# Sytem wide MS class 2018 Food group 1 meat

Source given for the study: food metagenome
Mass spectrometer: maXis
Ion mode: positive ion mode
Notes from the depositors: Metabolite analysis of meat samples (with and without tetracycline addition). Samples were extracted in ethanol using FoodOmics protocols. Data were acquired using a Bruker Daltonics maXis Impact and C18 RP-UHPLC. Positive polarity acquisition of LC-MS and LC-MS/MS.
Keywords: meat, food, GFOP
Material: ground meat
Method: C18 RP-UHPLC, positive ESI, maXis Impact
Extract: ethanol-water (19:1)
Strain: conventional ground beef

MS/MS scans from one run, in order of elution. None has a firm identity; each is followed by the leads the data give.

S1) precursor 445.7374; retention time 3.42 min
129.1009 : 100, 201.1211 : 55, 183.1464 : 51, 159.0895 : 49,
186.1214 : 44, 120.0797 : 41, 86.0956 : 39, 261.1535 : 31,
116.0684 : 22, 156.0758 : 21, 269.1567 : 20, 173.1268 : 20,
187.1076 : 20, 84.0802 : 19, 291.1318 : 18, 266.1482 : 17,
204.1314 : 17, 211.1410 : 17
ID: By mass alone: 156.0758 C6H10N3O2+, 120.0797 C8H10N+, 86.0956 C5H12N+, 84.0802 C5H10N+. No confident formula. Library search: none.

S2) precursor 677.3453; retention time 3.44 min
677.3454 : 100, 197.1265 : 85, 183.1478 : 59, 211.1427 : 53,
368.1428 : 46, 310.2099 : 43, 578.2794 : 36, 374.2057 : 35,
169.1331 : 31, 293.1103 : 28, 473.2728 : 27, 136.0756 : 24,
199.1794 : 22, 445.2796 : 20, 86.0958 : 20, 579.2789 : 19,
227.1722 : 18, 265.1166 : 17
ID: By mass alone: 136.0756 C8H10NO+, 86.0958 C5H12N+. No confident formula. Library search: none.

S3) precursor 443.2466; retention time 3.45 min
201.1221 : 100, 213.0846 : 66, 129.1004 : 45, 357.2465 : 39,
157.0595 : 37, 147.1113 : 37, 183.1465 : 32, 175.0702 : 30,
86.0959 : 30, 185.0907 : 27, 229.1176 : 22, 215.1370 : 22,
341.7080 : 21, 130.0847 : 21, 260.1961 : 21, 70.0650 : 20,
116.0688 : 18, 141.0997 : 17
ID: Losses from the precursor: C3H2O3 to 357.2465. By mass alone: 86.0959 C5H12N+, 70.0650 C4H8N+. No confident formula. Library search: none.

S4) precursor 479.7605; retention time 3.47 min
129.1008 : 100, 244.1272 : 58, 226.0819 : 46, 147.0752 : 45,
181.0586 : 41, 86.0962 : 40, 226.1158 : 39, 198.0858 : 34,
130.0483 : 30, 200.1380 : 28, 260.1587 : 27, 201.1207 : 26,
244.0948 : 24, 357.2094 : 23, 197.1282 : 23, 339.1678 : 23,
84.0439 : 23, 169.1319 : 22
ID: By mass alone: 86.0962 C5H12N+, 84.0439 C4H6NO+. No confident formula. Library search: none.

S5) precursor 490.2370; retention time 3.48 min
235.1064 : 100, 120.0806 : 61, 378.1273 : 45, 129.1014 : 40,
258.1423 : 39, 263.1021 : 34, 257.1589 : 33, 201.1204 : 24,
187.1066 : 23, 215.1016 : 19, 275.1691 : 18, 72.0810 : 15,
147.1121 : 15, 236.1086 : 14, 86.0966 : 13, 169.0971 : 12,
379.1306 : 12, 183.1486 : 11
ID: By mass alone: 147.1121 C6H15N2O2+, 120.0806 C8H10N+, 86.0966 C5H12N+, 72.0810 C4H10N+. No confident formula. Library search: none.

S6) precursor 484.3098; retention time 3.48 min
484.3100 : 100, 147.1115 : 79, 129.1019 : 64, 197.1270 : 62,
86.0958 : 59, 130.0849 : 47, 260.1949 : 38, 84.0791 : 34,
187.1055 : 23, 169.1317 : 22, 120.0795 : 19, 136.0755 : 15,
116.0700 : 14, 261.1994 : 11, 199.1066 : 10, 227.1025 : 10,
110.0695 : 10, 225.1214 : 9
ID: By mass alone: 136.0755 C8H10NO+, 116.0700 C5H10NO2+, 86.0958 C5H12N+. No confident formula. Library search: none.

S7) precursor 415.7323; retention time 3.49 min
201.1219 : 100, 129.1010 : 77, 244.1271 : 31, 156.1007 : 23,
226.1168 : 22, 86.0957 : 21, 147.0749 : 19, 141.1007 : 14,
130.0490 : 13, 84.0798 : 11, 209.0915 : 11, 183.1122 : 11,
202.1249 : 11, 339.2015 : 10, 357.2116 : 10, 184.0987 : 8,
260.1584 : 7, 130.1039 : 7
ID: By mass alone: 130.0490 C5H8NO3+, 86.0957 C5H12N+, 84.0798 C5H10N+. No confident formula. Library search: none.

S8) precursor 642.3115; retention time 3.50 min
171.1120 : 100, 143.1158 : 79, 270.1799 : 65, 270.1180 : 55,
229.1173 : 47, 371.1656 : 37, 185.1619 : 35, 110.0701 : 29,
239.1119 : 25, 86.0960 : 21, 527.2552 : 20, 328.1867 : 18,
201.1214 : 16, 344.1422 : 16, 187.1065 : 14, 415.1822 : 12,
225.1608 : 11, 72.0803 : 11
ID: Tentative composition C30H45N5NaO9+. Another ion of the same compound would help confirm this.
Fragment ions: 270.1799: C13H24N3O3+ | 229.1173: C10H17N2O4+ | 187.1065: C8H15N2O3+ | 171.1120: C8H15N2O2+ | 86.0960: C5H12N+ | 72.0803: C4H10N+

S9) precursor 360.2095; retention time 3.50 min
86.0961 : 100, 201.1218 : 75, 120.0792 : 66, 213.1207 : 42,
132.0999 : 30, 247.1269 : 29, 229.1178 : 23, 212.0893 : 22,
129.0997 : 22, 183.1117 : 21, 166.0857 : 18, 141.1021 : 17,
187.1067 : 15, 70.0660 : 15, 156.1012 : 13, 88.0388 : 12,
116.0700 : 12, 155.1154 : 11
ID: By mass alone: 141.1021 C7H13N2O+, 116.0700 C5H10NO2+, 88.0388 C3H6NO2+, 86.0961 C5H12N+. No confident formula. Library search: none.

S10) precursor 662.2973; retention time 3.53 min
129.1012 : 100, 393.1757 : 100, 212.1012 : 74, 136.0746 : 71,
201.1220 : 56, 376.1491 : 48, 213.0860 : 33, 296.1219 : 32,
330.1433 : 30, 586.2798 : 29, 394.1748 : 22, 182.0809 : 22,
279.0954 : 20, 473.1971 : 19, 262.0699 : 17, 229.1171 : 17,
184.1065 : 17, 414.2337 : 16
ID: No confident formula. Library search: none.

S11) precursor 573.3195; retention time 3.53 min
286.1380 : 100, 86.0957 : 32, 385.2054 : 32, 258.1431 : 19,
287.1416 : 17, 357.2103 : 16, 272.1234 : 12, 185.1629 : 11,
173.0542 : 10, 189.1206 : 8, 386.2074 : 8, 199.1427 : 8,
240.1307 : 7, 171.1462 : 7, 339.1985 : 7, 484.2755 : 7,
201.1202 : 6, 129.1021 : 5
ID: By mass alone: 129.1021 C6H13N2O+, 86.0957 C5H12N+. No confident formula. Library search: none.

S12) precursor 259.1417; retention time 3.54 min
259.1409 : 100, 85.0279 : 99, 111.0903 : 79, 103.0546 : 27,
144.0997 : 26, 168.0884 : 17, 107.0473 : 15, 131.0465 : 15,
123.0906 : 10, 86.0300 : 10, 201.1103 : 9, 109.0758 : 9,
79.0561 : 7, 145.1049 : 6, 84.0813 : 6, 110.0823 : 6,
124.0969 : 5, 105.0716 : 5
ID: By mass alone: 123.0906 C7H11N2+, 109.0758 C6H9N2+, 103.0546 C8H7+, 85.0279 C4H5O2+, 84.0813 C5H10N+. No confident formula. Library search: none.

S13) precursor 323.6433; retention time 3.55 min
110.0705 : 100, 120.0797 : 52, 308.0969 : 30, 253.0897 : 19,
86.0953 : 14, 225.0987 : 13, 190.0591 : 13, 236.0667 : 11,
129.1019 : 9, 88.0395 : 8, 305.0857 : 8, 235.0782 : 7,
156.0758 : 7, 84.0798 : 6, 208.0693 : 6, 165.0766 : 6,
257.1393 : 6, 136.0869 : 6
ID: By mass alone: 120.0797 C8H10N+, 110.0705 C5H8N3+, 88.0395 C3H6NO2+, 84.0798 C5H10N+. No confident formula. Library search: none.

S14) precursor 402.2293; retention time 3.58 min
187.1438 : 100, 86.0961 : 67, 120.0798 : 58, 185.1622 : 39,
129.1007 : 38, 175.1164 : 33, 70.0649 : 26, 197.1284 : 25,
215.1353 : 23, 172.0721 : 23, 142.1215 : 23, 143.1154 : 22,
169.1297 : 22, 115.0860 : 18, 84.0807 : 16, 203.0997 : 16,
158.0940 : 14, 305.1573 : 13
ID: By mass alone: 120.0798 C8H10N+, 115.0860 C5H11N2O+, 86.0961 C5H12N+, 84.0807 C5H10N+, 70.0649 C4H8N+. No confident formula. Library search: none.

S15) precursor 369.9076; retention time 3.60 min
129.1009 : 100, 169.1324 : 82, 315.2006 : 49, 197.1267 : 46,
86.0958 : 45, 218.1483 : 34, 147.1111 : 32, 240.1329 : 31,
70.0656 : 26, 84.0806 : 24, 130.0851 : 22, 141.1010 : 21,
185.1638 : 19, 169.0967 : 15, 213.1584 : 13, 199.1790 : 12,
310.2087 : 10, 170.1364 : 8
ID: By mass alone: 86.0958 C5H12N+, 84.0806 C5H10N+, 70.0656 C4H8N+. No confident formula. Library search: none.
